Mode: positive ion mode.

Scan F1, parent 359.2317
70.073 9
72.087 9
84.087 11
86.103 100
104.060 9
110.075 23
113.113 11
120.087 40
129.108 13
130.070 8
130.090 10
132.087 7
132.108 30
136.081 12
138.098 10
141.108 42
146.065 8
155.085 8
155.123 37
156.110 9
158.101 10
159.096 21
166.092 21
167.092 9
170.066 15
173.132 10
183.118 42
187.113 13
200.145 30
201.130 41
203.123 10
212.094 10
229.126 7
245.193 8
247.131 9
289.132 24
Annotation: Best ion formula, uncertain: C16H31N4O5+. This scan alone may not settle the call. Much of the strong signal is not assigned to this ion. Observed at 3.4 min.

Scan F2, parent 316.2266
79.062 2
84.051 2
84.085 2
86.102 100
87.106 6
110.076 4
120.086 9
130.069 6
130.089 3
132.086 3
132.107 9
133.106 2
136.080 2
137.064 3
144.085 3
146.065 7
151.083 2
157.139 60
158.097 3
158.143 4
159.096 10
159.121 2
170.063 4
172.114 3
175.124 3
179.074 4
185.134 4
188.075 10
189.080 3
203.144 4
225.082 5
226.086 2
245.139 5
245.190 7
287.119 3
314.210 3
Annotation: Ion C15H30N3O4+, likely [M+H]+ of C15H29N3O4; structure open. Much of the strong signal is not assigned to this ion. Observed at 3.4 min.

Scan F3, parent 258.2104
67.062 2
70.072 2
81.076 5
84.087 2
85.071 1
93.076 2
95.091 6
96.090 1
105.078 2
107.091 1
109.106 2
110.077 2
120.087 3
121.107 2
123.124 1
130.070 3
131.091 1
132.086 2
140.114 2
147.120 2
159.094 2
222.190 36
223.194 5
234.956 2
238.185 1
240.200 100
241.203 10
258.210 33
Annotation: Losses from the precursor: H2O to 240.200, 2 H2O to 222.190. Observed at 3.3 min.

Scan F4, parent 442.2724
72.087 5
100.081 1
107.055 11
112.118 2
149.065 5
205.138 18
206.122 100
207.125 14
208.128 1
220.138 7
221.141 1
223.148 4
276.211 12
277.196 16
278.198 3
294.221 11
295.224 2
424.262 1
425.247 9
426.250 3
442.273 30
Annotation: Best ion formula, uncertain: C25H36N3O4+. This scan alone may not settle the call. Much of the strong signal is not assigned to this ion. Observed at 3.4 min.

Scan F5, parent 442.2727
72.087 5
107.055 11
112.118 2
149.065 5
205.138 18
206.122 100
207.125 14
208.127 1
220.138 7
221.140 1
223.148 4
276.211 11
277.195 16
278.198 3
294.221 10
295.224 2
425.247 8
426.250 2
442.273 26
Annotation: Best ion formula, uncertain: C25H36N3O4+. This scan alone may not settle the call. Much of the strong signal is not assigned to this ion. Observed at 3.4 min.

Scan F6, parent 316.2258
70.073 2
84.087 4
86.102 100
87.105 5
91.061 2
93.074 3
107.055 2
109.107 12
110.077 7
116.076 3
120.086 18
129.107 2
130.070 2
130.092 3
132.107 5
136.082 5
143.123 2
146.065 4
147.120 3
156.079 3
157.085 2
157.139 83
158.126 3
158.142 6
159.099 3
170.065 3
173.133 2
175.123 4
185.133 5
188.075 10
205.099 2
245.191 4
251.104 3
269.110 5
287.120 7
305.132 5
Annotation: Ion C15H30N3O4+, likely [M+H]+ of C15H29N3O4; structure open. Much of the strong signal is not assigned to this ion. Observed at 3.3 min.

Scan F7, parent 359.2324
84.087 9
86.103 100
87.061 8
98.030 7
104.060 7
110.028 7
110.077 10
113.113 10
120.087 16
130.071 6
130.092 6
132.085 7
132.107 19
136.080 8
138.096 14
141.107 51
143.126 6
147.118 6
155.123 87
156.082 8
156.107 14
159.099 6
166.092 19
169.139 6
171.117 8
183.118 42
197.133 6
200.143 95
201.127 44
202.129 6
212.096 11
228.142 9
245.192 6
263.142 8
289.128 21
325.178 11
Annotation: Best ion formula, uncertain: C16H31N4O5+. This scan alone may not settle the call. Much of the strong signal is not assigned to this ion. Observed at 3.4 min.

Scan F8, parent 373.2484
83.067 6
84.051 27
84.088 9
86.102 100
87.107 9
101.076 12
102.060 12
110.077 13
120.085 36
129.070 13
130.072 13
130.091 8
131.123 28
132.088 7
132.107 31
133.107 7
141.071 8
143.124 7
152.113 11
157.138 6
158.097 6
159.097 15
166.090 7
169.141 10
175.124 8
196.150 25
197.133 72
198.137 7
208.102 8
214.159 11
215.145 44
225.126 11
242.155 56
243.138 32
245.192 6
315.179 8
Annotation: Ion C17H33N4O5+, likely [M+H]+ of C17H32N4O5; structure open. Observed at 3.3 min.

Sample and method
Source: Mus musculus
MS platform: impact
Study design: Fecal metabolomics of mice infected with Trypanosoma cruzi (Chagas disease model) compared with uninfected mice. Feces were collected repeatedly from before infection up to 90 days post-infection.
Sample metadata: latitude and longitude as deposited: 32.84 N, 117.26 W; material: feces; time: day 21 post-infection; extract: 50% methanol; treatment: Trypanosoma cruzi infection (CL+Luc); infection phase: post; health: Chagas disease (infected); method: LC-MS C18 positive ESI, maXis Impact
Keywords: Chagas, fecal, Trypanosoma cruzi
